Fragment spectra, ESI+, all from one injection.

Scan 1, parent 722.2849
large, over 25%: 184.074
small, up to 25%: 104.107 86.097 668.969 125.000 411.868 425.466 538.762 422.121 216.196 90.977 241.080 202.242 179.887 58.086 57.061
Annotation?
Fragments with one fitting formula: 104.107 C5H14NO+, 86.097 C5H12N+. Possible markers: 104.107 (choline). Candidate ion formulas, none certain: C38H49N3O5PS2+ 0.17; C31H48NO18+ 0.09. Elutes at 5.3 min.

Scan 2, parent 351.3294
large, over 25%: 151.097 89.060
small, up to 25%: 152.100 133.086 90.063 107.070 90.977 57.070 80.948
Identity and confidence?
Ion C19H44NO4+, likely [M+NH4]+ of C19H40O4; structure open. What was isolated is the M+1 isotope of that ion. (p = 0.74). Elutes at 6.3 min.

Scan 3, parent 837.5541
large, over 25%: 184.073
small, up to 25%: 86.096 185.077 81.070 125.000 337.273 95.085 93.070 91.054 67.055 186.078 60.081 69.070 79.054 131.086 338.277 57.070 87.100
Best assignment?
Fragments with one fitting formula: 95.085 C7H11+, 86.096 C5H12N+, 81.070 C6H9+. Elutes at 6.8 min.

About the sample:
Sample origin: Mus sp.
Instrument: Q Exactive
Preparation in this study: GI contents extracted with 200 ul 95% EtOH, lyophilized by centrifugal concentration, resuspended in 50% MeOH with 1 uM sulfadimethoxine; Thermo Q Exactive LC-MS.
Material: small intestine lumen contents
Dataset: Mice GI lumen contents
Repository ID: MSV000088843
